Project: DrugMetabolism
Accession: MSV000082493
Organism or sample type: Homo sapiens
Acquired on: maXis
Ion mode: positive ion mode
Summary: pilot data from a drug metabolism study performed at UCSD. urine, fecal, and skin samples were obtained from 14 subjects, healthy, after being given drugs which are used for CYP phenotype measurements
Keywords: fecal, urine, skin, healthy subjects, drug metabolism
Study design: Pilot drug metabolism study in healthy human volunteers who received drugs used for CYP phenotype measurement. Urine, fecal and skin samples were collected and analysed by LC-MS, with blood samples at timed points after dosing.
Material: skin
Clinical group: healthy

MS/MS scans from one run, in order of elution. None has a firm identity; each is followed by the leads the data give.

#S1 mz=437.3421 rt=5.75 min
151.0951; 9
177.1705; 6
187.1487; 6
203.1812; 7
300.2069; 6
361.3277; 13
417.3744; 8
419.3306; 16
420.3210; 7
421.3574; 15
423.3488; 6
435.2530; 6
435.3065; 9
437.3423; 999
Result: Best ion formula, uncertain: C30H45O2+. This scan alone may not settle the call.

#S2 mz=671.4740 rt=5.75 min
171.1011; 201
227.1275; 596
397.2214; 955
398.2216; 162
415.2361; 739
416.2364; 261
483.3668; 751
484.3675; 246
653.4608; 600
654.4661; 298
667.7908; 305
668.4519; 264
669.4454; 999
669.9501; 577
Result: Ion formula C37H67O10+; adduct and structure open. This scan alone may not settle the call.

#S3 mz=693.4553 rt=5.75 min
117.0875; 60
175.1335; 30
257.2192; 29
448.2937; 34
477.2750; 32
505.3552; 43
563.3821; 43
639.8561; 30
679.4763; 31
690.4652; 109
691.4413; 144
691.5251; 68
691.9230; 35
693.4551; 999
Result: Ion formula C37H66NaO10+; adduct and structure open. Another ion of the same compound would help confirm this.

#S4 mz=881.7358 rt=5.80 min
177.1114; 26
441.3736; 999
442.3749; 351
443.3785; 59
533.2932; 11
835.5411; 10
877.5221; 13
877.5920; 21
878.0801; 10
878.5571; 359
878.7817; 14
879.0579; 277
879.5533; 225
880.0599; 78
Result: Best ion formula, uncertain: C60H97O4+. Class: Prenol lipids.
Annotated peaks: 441.3736 = C30H49O2+

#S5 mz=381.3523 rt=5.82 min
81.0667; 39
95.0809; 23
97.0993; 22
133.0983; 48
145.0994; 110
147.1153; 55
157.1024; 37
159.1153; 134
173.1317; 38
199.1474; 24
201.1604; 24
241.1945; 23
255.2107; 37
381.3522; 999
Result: Ion C28H45+, likely [M+H-2H2O]+ of C28H48O2; structure open. Class: Steroids and steroid derivatives.
Annotated peaks: 97.0993 = C7H13+ | 145.0994 = C11H13+ | 147.1153 = C11H15+ | 159.1153 = C12H15+ | 173.1317 = C13H17+ | 199.1474 = C15H19+ | 241.1945 = C18H25+ | 255.2107 = C19H27+ | 381.3522 = C28H45+ precursor
Candidates for C28H48O2 [M+H-2H2O]+, with the chance of each: 10% CC(C)C(C)CCC(C)C1CCC2C3C(O)C=C4CC(O)CCC4(C)C3CCC12C | 90% none of these

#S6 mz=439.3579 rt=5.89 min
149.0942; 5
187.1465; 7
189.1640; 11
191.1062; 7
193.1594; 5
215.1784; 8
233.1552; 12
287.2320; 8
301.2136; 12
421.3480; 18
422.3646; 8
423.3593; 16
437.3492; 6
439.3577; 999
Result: Best ion formula, uncertain: C30H47O2+.
Annotated peaks: 149.0942 = C10H13O+ | 187.1465 = C14H19+ | 189.1640 = C14H21+ | 191.1062 = C12H15O2+ | 193.1594 = C13H21O+ | 215.1784 = C16H23+ | 301.2136 = C20H29O2+ | 421.3480 = C30H45O+ | 439.3577 = C30H47O2+ precursor

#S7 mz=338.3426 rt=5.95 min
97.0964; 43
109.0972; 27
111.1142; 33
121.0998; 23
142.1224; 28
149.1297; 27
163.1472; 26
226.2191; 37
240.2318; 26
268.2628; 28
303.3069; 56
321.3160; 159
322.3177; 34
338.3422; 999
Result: Likely the lipid FA 22:1 amide (C22H43NO, [M+H]+).

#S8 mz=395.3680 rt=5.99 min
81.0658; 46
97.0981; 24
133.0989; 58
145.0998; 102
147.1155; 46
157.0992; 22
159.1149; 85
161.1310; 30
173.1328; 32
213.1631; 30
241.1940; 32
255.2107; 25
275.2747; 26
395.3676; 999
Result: Best ion formula, uncertain: C29H47+. Class: Steroids and steroid derivatives.
Annotated peaks: 133.0989 = C10H13+ | 145.0998 = C11H13+ | 147.1155 = C11H15+ | 157.0992 = C12H13+ | 159.1149 = C12H15+ | 161.1310 = C12H17+ | 173.1328 = C13H17+ | 213.1631 = C16H21+ | 241.1940 = C18H25+ | 255.2107 = C19H27+ | 275.2747 = C20H35+ | 395.3676 = C29H47+ precursor
Candidates, with the chance of each: 19% Ikshusterol, CCC(CCC(C)C1CCC2C3C(O)C=C4CC(O)CCC4(C)C3CCC12C)C(C)C as [M+H-2H2O]+ | 4% Stigmast-4-ene-3,6-diol, CCC(CCC(C)C1CCC2C3CC(O)C4=CC(O)CCC4(C)C3CCC12C)C(C)C as [M+H-2H2O]+ | 4% CCC(CCC(C)C1CCC2C3C=CC4=CC=CCC4(C)C3CCC12C)C(C)C as [M+H]+ | 73% none of these
